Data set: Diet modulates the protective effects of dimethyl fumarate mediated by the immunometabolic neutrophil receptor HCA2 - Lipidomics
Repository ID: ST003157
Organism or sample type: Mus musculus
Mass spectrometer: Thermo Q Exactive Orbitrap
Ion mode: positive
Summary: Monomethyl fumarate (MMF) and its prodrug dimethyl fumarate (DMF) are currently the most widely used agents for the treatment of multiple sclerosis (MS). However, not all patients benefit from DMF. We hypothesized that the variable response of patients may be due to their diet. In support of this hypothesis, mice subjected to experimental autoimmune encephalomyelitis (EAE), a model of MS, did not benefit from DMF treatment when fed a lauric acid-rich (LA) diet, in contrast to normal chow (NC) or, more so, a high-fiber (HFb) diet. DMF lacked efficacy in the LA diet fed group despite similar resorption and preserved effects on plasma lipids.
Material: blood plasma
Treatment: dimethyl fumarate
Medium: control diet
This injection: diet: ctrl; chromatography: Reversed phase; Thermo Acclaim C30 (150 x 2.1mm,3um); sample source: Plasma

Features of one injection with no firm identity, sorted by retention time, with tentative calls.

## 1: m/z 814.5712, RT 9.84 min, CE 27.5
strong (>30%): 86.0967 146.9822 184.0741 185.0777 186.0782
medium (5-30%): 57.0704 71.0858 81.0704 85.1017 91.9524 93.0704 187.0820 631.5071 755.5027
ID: Best ion formula, uncertain: C46H82NNaO7P+. Likely class: Glycerophospholipids. A better scan would help confirm this.
Peak formulas, by exact mass: 57.0704: C4H9+; 71.0858: C5H11+; 81.0704: C6H9+; 85.1017: C6H13+; 86.0967: C5H12N+; 93.0704: C7H9+; 146.9822: C2H5NaO4P+; 755.5027: C43H73NaO7P+ (C3H9N lost)

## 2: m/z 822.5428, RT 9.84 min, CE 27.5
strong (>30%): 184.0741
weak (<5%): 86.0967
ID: Likely the lipid PC 36:3 (C44H82NO8P, [M+K]+). Another ion of the same compound would help confirm this. The spectrum may be mixed.
Peak formulas, by exact mass: 86.0967: C5H12N+

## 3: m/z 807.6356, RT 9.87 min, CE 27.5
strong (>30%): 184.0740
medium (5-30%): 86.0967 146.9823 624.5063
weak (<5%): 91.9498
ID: A weak lead: SM 42:5;O2, C47H87N2O6P, [M+H]+. The spectrum may be mixed.
Peak formulas, by exact mass: 86.0967: C5H12N+; 184.0740: C5H15NO4P+

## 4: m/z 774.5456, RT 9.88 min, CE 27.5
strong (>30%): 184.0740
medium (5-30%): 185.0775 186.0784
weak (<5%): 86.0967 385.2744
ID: Ion formula C45H77NO7P+; adduct and structure open. Likely class: Glycerophospholipids. A better scan would help confirm this. The spectrum may be mixed.
Peak formulas, by exact mass: 86.0967: C5H12N+; 184.0740: C5H15NO4P+

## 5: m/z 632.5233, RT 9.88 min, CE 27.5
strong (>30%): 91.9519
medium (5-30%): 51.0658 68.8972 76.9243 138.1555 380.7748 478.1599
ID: Likely inorganic or metal-containing ion.

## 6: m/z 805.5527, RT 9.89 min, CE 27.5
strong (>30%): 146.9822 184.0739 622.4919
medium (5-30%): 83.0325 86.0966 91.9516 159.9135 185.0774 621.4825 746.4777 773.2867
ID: A weak lead: PC 38:7, C46H78NO8P, [M+H]+. What was isolated is the M+1 isotope of that ion.

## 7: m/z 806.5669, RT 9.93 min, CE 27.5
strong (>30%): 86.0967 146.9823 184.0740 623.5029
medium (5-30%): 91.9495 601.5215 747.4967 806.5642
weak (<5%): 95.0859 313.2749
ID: Best ion formula, uncertain: C44H82NNaO8P+. Likely class: Glycerophospholipids.
Peak formulas, by exact mass: 86.0967: C5H12N+; 146.9823: C2H5NaO4P+; 313.2749: C19H37O3+; 747.4967: C41H73NaO8P+ (C3H9N lost); 806.5642: precursor

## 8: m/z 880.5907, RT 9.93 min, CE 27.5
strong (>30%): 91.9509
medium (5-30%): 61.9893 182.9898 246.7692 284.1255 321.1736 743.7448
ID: Best ion formula, uncertain: C45H87NO13P+. A better scan would help confirm this. Much of the strong signal is not assigned to this ion.

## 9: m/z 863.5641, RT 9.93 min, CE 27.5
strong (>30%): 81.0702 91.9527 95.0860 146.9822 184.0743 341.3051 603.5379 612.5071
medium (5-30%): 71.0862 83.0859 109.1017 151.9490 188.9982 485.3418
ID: Low-mass fragments fit 109.1017 C8H13+, 95.0860 C7H11+, 83.0859 C6H11+, 81.0702 C6H9+, 71.0862 C5H11+.

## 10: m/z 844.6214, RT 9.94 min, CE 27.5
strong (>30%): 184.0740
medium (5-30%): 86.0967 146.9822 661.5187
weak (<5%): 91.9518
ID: Ion C50H87NO7P+, likely [M+H]+ of C50H86NO7P; structure open. Likely class: Glycerophospholipids.
Peak formulas, by exact mass: 86.0967: C5H12N+; 184.0740: C5H15NO4P+

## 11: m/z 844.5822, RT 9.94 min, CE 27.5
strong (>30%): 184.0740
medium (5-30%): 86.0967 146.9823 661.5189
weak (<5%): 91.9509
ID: Best ion formula, uncertain: C49H83NO8P+. The spectrum may be mixed.
Peak formulas, by exact mass: 86.0967: C5H12N+; 184.0740: C5H15NO4P+

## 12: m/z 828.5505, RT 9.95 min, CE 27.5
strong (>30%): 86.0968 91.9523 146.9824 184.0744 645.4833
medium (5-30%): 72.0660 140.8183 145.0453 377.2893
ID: Best ion formula, uncertain: C46H80NNaO8P+. Likely class: Glycerophospholipids.
Peak formulas, by exact mass: 86.0968: C5H12N+; 146.9824: C2H5NaO4P+

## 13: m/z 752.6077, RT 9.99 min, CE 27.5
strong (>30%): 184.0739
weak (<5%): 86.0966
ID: No annotation.

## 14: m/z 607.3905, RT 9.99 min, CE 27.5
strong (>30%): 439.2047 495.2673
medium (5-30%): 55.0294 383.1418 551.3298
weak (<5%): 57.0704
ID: Ion C38H56O4P+, likely [M+H]+ of C38H55O4P; structure open. Likely class: Organic phosphoric acids and derivatives.
Possible structures for C38H55O4P [M+H]+ (probability): CC(C)(C)c1ccc(OP(=O)(Oc2ccc(C(C)(C)C)cc2C(C)(C)C)Oc2ccc(C(C)(C)C)cc2C(C)(C)C)cc1 (in silico) (16%); (2-tert-butylphenyl) bis(2,4-ditert-butylphenyl) phosphate, CC(C)(C)c1ccc(OP(=O)(Oc2ccccc2C(C)(C)C)Oc2ccc(C(C)(C)C)cc2C(C)(C)C)c(C(C)(C)C)c1 (4%); not listed (80%)
Peak formulas, by exact mass: 383.1418: C22H24O4P+; 439.2047: C26H32O4P+; 495.2673: C30H40O4P+; 551.3298: C34H48O4P+ (C4H8 lost)

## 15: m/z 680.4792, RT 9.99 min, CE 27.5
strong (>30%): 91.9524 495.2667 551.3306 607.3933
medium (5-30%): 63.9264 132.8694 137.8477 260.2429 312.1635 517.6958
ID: Tentatively Tris(2,4-di-tert-butylphenyl)phosphate, CC(C)(C)c1ccc(OP(=O)(Oc2ccc(C(C)(C)C)cc2C(C)(C)C)Oc2ccc(C(C)(C)C)cc2C(C)(C)C)c(C(C)(C)C)c1 or a related isomer (C42H63O4P, [M+NH4]+).
Possible structures for C42H63O4P [M+NH4]+ (probability): Tris(2,4-di-tert-butylphenyl)phosphate, CC(C)(C)c1ccc(OP(=O)(Oc2ccc(C(C)(C)C)cc2C(C)(C)C)Oc2ccc(C(C)(C)C)cc2C(C)(C)C)c(C(C)(C)C)c1 (45%); tris(3,5-ditert-butylphenyl) phosphate, CC(C)(C)c1cc(OP(=O)(Oc2cc(C(C)(C)C)cc(C(C)(C)C)c2)Oc2cc(C(C)(C)C)cc(C(C)(C)C)c2)cc(C(C)(C)C)c1 (7%); tris(3,4-ditert-butylphenyl) phosphate, CC(C)(C)c1ccc(OP(=O)(Oc2ccc(C(C)(C)C)c(C(C)(C)C)c2)Oc2ccc(C(C)(C)C)c(C(C)(C)C)c2)cc1C(C)(C)C (4%); tris(2,5-ditert-butylphenyl) phosphate, CC(C)(C)c1ccc(C(C)(C)C)c(OP(=O)(Oc2cc(C(C)(C)C)ccc2C(C)(C)C)Oc2cc(C(C)(C)C)ccc2C(C)(C)C)c1 (4%); not listed (40%)
Peak formulas, by exact mass: 495.2667: C30H40O4P+; 551.3306: C34H48O4P+; 607.3933: C38H56O4P+ (C4H11N lost)
